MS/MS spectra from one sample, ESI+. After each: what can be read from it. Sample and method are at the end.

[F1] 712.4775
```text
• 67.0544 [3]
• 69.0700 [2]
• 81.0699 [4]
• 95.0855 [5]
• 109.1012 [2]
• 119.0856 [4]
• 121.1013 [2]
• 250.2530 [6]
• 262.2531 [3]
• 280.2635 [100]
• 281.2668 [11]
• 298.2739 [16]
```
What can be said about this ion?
Tentative formulas, best first: C42H66NO8+ (89% of fragment height). Observed at 5.8 min.

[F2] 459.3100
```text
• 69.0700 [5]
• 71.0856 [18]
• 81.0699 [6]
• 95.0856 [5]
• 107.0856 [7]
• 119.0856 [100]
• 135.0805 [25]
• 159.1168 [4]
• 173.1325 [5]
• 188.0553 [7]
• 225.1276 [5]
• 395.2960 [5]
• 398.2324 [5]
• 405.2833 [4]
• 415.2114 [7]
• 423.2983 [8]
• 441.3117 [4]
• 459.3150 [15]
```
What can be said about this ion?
Ion formula probably C28H43O5+. (p = 0.59). Observed at 5.8 min.
Peak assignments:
69.0700 C5H9+
71.0856 C5H11+
81.0699 C6H9+
95.0856 C7H11+
107.0856 C8H11+
119.0856 C9H11+
135.0805 C9H11O+
159.1168 C12H15+
173.1325 C13H17+
225.1276 C16H17O+
395.2960 C27H39O2+ (loss of CH2O2 + H2O)
459.3150 C28H43O5+ (precursor)

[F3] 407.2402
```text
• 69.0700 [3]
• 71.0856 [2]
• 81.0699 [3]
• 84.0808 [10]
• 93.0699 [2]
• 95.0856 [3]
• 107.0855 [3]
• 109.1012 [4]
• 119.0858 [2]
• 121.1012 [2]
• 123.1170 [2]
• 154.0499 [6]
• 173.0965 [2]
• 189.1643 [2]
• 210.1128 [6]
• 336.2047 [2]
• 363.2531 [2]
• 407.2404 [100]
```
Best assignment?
Small ions: 154.0499 C7H8NO3+, 123.1170 C9H15+, 119.0858 C9H11+, 109.1012 C8H13+, 107.0855 C8H11+, 95.0856 C7H11+, 93.0699 C7H9+, 84.0808 C5H10N+, 81.0699 C6H9+, 71.0856 C5H11+, 69.0700 C5H9+. Observed at 5.8 min.

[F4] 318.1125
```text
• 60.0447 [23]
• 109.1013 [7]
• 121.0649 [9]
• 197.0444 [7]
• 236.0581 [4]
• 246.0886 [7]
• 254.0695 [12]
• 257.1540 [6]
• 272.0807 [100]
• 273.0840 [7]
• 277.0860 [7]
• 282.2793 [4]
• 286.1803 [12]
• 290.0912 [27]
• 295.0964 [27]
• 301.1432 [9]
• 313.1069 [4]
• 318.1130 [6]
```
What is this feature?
Small ions: 121.0649 C8H9O+, 109.1013 C8H13+, 60.0447 C2H6NO+. Observed at 5.8 min.

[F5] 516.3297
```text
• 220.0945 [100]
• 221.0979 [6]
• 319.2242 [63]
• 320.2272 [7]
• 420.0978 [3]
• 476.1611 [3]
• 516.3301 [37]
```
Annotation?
C28H47NNaO6+; most likely C28H47NO6 as [M+Na]+. No structure assigned. (p = 0.81). Observed at 5.9 min.
Peak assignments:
220.0945 C10H15NNaO3+
319.2242 C18H32NaO3+
516.3301 C28H47NNaO6+ (precursor)

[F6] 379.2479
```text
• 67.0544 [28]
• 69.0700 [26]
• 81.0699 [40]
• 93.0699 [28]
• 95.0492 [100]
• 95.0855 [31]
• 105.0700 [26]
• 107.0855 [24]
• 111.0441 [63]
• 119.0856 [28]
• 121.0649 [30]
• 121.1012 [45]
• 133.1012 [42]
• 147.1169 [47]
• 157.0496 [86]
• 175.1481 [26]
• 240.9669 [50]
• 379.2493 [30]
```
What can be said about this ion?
C22H35O5+; most likely C22H34O5 as [M+H]+. No structure assigned. (p = 0.84). Observed at 5.9 min.
Peak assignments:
67.0544 C5H7+
69.0700 C5H9+
81.0699 C6H9+
93.0699 C7H9+
95.0492 C6H7O+
95.0855 C7H11+
105.0700 C8H9+
107.0855 C8H11+
111.0441 C6H7O2+
119.0856 C9H11+
121.0649 C8H9O+
133.1012 C10H13+
147.1169 C11H15+
157.0496 C7H9O4+
175.1481 C13H19+
379.2493 C22H35O5+ (precursor)

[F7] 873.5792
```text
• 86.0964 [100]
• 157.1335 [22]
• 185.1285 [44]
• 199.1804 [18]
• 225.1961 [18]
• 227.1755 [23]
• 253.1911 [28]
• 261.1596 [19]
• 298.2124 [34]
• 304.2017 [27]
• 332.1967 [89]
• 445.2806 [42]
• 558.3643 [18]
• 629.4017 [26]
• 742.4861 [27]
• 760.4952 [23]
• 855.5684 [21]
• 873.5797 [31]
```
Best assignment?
Losses from the precursor: H2O to 855.5684. Small ions: 157.1335 C8H17N2O+, 86.0964 C5H12N+. Observed at 5.9 min.

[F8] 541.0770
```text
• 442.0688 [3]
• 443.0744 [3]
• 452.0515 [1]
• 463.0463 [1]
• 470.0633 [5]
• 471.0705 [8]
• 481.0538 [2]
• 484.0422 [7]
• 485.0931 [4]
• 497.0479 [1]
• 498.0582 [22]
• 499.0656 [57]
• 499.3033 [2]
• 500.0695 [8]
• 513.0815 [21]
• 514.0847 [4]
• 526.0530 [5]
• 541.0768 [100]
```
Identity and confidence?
C29H17O11+; most likely C29H16O11 as [M+H]+. No structure assigned. (p = 0.81). Observed at 5.9 min.
Peak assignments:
471.0705 C26H15O9+ (loss of C3H2O2)
498.0582 C27H14O10+•
499.0656 C27H15O10+ (loss of C2H2O)
513.0815 C28H17O10+ (loss of CO)
541.0768 C29H17O11+ (precursor)

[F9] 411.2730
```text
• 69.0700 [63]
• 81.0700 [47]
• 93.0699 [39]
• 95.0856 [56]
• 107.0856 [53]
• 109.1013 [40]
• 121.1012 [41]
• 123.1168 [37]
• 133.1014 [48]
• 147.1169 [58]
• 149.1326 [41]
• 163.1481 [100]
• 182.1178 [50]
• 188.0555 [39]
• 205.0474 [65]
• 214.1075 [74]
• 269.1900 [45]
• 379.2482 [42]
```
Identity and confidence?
Small ions: 163.1481 C12H19+, 149.1326 C11H17+, 147.1169 C11H15+, 133.1014 C10H13+, 123.1168 C9H15+, 109.1013 C8H13+, 107.0856 C8H11+, 95.0856 C7H11+, 93.0699 C7H9+, 81.0700 C6H9+, 69.0700 C5H9+. Observed at 5.9 min.

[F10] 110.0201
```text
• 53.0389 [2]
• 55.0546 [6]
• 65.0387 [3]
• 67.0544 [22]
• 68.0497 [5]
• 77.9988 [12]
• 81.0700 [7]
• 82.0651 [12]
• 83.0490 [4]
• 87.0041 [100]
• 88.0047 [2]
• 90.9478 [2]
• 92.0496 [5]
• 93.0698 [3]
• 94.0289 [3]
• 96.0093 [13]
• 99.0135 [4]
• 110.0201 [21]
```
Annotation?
No confident match or formula. Observed at 5.9 min.

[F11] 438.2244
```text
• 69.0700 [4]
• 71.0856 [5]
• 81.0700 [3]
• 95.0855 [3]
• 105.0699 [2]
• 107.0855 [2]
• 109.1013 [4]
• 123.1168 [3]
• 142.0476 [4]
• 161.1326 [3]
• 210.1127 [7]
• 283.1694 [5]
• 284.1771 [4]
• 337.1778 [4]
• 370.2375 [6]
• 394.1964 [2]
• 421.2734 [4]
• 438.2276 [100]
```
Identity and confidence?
Ion formula probably C24H33NNaO5+. (p = 0.59). Observed at 5.9 min.
Peak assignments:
69.0700 C5H9+
71.0856 C5H11+
81.0700 C6H9+
95.0855 C7H11+
105.0699 C8H9+
107.0855 C8H11+
109.1013 C8H13+
123.1168 C9H15+
142.0476 C4H9NNaO3+
161.1326 C12H17+
210.1127 C11H16NO3+
283.1694 C19H23O2+
284.1771 C19H24O2+•
337.1778 C20H26NaO3+
370.2375 C23H32NO3+ (loss of CHNaO2)
438.2276 C24H33NNaO5+ (precursor)

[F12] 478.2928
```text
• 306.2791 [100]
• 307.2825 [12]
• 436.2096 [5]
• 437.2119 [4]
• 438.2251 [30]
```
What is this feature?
[M+H]+ of C23H44NO7P; a weak lead is GP-NAE 18:2, CCCCCC=CCC=CCCCCCCCC(=O)NCCOP(=O)(O)OCC(O)CO or something close to it. (p = 0.67). Observed at 5.9 min.
Peak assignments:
306.2791 C20H36NO+
Ranked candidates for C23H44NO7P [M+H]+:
GP-NAE 18:2, CCCCCC=CCC=CCCCCCCCC(=O)NCCOP(=O)(O)OCC(O)CO: 0.67
other: 0.33

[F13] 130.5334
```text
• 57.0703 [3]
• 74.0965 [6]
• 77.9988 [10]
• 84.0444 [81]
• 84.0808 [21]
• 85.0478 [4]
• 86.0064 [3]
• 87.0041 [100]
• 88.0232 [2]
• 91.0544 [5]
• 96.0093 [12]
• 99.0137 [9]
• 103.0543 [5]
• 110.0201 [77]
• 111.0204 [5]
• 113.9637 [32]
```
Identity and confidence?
Unknown. Observed at 5.9 min.

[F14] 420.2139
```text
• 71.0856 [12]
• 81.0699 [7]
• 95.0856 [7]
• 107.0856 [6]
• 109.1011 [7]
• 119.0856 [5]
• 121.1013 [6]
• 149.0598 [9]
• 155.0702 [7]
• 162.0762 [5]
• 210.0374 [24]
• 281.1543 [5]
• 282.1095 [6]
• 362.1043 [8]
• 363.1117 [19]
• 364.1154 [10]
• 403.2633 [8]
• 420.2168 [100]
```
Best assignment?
Ion formula probably C24H31NNaO4+. May be an in-source fragment. (p = 0.62). Observed at 6.0 min.
Peak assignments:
71.0856 C5H11+
81.0699 C6H9+
95.0856 C7H11+
107.0856 C8H11+
109.1011 C8H13+
119.0856 C9H11+
149.0598 C9H9O2+
155.0702 C8H11O3+
162.0762 C6H12NO4+
281.1543 C19H21O2+
282.1095 C15H17NNaO3+
420.2168 C24H31NNaO4+ (precursor)

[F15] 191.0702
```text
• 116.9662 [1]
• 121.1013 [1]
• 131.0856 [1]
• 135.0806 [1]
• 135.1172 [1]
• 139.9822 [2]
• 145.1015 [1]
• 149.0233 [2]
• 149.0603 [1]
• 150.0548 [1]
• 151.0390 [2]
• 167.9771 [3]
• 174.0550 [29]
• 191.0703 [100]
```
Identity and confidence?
Composition C11H11O3+; not identified further. This scan alone may not settle the call. Observed at 6.0 min.

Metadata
Organism: Alternaria
Mass spectrometer: Q Exactive
Preparation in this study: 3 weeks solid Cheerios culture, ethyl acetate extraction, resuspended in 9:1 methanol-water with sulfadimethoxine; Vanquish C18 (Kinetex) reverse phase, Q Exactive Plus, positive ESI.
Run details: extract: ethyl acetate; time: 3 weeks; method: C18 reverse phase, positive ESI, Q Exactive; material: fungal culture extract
Data set: Chemical and Genetic Fungal Diversity
Accession: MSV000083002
